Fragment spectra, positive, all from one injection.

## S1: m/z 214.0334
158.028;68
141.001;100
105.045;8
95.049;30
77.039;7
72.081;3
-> Not annotated. tR 2 s.

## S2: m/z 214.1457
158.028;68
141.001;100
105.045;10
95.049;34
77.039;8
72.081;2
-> Fragments with one fitting formula: 95.049 C6H7O+. tR 2 s.

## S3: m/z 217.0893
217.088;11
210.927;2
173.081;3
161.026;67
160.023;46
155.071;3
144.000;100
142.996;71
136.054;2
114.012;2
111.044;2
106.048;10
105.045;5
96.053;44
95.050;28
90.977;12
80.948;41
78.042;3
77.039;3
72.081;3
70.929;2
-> Mass differences fit C4H8 to 161.026. Fragments with one fitting formula: 95.050 C6H7O+. tR 9 s.

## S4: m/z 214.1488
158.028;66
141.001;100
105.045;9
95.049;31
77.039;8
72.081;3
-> No confident match or formula. tR 16 s.

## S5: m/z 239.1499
239.147;12
177.113;5 [C8H17O4+]
151.097;3
144.081;35
133.086;47 [C6H13O3+]
107.070;3
89.060;100 [C4H9O2+]
-> [M+H]+ of C10H22O6, probably pentaethylene glycol, OCCOCCOCCOCCOCCO. Likely class: Organooxygen compounds. tR 26 s.
Structure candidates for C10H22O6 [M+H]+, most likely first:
  pentaethylene glycol, OCCOCCOCCOCCOCCO, p=0.88
  none of these, p=0.12

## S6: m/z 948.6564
931.630;2
466.318;61 [C26H44NO6+]
448.307;32 [C26H42NO5+]
430.297;56 [C26H40NO4+]
412.286;100 [C26H38NO3+]
337.254;38 [C24H33O+]
319.243;14 [C24H31+]
227.180;3
227.144;5 [C16H19O+]
213.165;4
209.134;5 [C16H17+]
199.148;2
158.082;4 [C7H12NO3+]
76.039;5 [C2H6NO2+]
-> [2M+NH4]+ of C26H43NO6; best candidate, uncertain: glycocholic acid, CC(CCC(=O)NCC(=O)O)C1CCC2C3C(O)CC4CC(O)CCC4(C)C3CC(O)C12C. Another ion of the same compound would help confirm this. tR 31 s.

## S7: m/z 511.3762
511.374;4 [C28H51N2O6+ precursor]
466.317;10 [C26H44NO6+]
448.308;14 [C26H42NO5+]
430.297;48 [C26H40NO4+]
412.286;100 [C26H38NO3+]
337.254;40
319.243;17
241.196;2
227.181;4
227.144;8 [C16H19O+]
225.165;3
213.165;5 [C16H21+]
209.134;6 [C16H17+]
199.149;3
159.117;2
158.082;7 [C7H12NO3+]
76.040;6 [C2H6NO2+]
-> Ion C28H51N2O6+, likely [M+NH4]+ of C28H47NO6; structure open. Likely class: Steroids and steroid derivatives. tR 31 s.
Structure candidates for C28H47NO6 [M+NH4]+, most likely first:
  CCOC(=O)CNC(=O)CCC(C)C1CCC2C3C(O)CC4CC(O)CCC4(C)C3CC(O)C12C, p=0.30
  none of these, p=0.70

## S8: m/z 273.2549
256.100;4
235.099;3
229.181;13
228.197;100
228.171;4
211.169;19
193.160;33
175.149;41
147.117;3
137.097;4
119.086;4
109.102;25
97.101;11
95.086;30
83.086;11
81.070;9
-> Candidate ion formulas, none certain: C15H33N2O2+ (score 0.26, explains 58%). Mass differences fit C2H7N to 228.197. Fragments with one fitting formula: 109.102 C8H13+, 97.101 C7H13+, 95.086 C7H11+, 83.086 C6H11+, 81.070 C6H9+. tR 33 s.

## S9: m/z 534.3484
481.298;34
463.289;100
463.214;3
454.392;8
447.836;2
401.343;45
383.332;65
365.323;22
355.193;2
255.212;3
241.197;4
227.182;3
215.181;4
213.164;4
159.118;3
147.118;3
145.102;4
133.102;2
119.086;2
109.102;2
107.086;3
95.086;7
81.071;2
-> Ion C27H52NO7S+, likely [M+NH4]+ of C27H48O7S; structure open. tR 33 s.

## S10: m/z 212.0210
212.021;100 [C9H10NOS2+ precursor]
194.010;55 [C9H8NS2+]
167.994;49 [C7H6NS2+]
165.979;5 [C7H4NS2+]
141.001;7
95.050;5 [C6H7O+]
70.065;3
-> [M+H]+ of C9H9NOS2, probably 2-(1,3-benzothiazol-2-ylsulfanyl)ethanol, OCCSc1nc2ccccc2s1. Likely class: Benzothiazoles. tR 34 s.
Structure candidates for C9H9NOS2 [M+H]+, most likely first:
  2-(1,3-benzothiazol-2-ylsulfanyl)ethanol, OCCSc1nc2ccccc2s1, p=0.79
  none of these, p=0.21

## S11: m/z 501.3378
466.300;100 [C26H44NO4S+]
465.287;5
430.308;3
356.190;3
341.285;13 [C24H37O+]
323.274;12 [C24H35+]
273.162;2
210.879;2
208.066;2
126.023;33 [C2H8NO3S+]
121.102;2
120.044;2
-> [M+NH4]+ of C26H45NO5S, probably Taurolithocholic acid, CC(CCC(=O)NCCS(=O)(=O)O)C1CCC2C3CCC4CC(O)CCC4(C)C3CCC12C. tR 34 s.
Structure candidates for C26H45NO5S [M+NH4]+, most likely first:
  Taurolithocholic acid, CC(CCC(=O)NCCS(=O)(=O)O)C1CCC2C3CCC4CC(O)CCC4(C)C3CCC12C, p=0.75
  none of these, p=0.25

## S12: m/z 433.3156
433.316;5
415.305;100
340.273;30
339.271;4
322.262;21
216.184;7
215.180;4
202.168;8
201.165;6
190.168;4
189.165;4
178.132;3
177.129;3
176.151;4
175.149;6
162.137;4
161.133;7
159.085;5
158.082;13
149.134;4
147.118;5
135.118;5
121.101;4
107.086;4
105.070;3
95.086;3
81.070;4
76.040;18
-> Ion formula C26H42NO4+; adduct and structure open. The selected precursor is its M+1 isotope peak. tR 36 s.

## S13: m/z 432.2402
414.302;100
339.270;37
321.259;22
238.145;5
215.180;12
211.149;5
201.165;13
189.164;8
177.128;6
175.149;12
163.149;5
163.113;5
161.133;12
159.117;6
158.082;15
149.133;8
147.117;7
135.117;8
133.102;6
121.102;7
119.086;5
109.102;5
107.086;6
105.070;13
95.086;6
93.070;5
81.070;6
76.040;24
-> Ion formula C24H34NO6+; adduct and structure open. A better scan would help confirm this. Some main peaks are unassigned, so the spectrum may be mixed. tR 37 s.

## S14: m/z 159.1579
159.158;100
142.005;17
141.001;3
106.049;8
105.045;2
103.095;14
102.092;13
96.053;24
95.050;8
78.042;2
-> Best ion formula, uncertain: C9H20NO+. The selected precursor is its M+1 isotope peak. tR 39 s.

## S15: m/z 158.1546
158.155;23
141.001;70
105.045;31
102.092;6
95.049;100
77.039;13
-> Best ion formula, uncertain: C9H20NO+. A better scan would help confirm this. Some main peaks are unassigned, so the spectrum may be mixed. tR 41 s.

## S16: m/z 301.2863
301.287;17 [C17H37N2O2+ precursor]
240.233;100 [C15H30NO+]
-> Ion C17H37N2O2+, likely [M+H]+ of C17H36N2O2; structure open. tR 43 s.
Structure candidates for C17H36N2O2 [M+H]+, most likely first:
  lauramidopropyl dimethylamine oxide, CCCCCCCCCCCC(=O)NCCC[N+](C)(C)[O-], p=0.42
  none of these, p=0.58

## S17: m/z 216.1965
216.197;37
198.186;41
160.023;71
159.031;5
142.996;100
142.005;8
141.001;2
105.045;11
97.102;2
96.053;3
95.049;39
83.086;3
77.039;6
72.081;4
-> Best ion formula, uncertain: C12H26NO2+. Some main peaks are unassigned, so the spectrum may be mixed. tR 44 s.

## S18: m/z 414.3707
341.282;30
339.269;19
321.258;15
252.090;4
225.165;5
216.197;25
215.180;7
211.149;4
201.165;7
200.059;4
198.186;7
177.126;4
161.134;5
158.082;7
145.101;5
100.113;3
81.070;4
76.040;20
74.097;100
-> Candidate ion formulas, none certain: C23H48N3O3+ (score 0.75, explains 73%). If right, neutral C23H47N3O3, [M+H]+. Assuming C23H48N3O3+: assigned ions: 341.282 C19H37N2O3+, 225.165 C17H21+, 216.197 C12H26NO2+, 215.180 C16H23+, 211.149 C16H19+, 201.165 C15H21+, 198.186 C12H24NO+, 161.134 C12H17+, 158.082 C7H12NO3+, 145.101 C11H13+, 81.070 C6H9+, 76.040 C2H6NO2+, 74.097 C4H12N+. tR 44 s.

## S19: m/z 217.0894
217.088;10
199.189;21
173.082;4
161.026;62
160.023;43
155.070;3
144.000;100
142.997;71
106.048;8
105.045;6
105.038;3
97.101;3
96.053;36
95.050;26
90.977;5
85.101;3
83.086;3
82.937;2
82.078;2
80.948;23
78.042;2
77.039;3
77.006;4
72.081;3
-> Mass differences fit C4H8 to 161.026. Fragments with one fitting formula: 95.050 C6H7O+. tR 45 s.

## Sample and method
Instrument: Thermo Q Exactive Plus Orbitrap
Preparation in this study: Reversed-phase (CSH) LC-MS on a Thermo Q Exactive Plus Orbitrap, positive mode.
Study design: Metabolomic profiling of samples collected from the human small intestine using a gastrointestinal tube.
Run type: pooled QC
Study: ST001794 GI tube dataset CSHpos
